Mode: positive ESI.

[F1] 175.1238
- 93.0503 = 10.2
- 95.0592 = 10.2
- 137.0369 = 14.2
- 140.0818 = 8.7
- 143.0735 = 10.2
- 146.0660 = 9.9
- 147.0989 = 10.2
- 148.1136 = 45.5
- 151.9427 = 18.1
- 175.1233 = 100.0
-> Tentative composition C11H15N2+. This scan alone may not settle the call. Retention time: 0.8 min.

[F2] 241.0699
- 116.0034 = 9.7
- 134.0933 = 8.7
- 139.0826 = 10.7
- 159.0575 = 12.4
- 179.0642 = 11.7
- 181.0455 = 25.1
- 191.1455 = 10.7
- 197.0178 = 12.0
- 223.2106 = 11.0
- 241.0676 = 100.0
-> Tentative composition C9H14NaO6+. This scan alone may not settle the call. Retention time: 2.7 min.

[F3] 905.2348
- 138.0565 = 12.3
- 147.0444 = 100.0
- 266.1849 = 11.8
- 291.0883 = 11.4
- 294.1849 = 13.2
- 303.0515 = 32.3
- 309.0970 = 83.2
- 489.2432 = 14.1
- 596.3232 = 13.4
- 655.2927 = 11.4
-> Likely formula C41H44O23 ([M+H]+, ion C41H45O23+). Likely class: Flavonoids. Retention time: 2.8 min.
Peak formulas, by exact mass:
147.0444: C9H7O2+
291.0883: C15H15O6+
294.1849: C17H26O4+•
303.0515: C15H11O7+
309.0970: C15H17O7+
489.2432: C34H33O3+

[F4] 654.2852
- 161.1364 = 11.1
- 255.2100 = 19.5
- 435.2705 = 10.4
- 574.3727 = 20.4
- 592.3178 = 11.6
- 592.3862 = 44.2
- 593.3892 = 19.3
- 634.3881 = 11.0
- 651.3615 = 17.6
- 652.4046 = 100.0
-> No formula scored well. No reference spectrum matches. Retention time: 3.2 min.

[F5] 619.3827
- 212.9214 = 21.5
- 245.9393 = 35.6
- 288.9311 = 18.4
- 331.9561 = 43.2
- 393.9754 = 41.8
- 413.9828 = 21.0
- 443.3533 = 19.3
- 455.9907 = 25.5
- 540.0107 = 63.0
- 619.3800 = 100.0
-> Tentative composition C33H56NaO9+. This ion alone may not settle the call. Some main peaks are unassigned, so the spectrum may be mixed. Retention time: 5.3 min.

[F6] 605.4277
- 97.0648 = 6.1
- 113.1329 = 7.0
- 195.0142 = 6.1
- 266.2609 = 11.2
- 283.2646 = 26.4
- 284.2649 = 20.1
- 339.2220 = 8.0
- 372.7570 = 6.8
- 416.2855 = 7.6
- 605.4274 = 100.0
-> Fragments with one fitting formula: 113.1329 C8H17+. No formula scored well. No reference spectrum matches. Retention time: 6.4 min.

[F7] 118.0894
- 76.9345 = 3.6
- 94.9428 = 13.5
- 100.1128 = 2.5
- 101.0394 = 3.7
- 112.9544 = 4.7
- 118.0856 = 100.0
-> Tentative composition C5H12NO2+. Retention time: 8.4 min.

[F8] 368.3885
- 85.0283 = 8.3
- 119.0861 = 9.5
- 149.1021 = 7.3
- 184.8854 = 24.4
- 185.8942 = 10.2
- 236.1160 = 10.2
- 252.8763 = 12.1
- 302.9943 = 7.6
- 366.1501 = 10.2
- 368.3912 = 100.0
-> Fragments with one fitting formula: 119.0861 C9H11+, 85.0283 C4H5O2+. No formula scored well. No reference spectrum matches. Retention time: 8.8 min.

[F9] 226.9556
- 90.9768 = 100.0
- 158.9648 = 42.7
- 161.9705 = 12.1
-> Likely inorganic or metal-containing ion. Retention time: 9.8 min.

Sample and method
Source: Homo sapiens
Acquired on: impact
Sample metadata: extract: ethanol-water (9:1); material: feces; clinical group: healthy; method: C18 reverse phase, ESI positive, Maxis Impact HD; time: day 2
Dataset: Malawi Legume Study
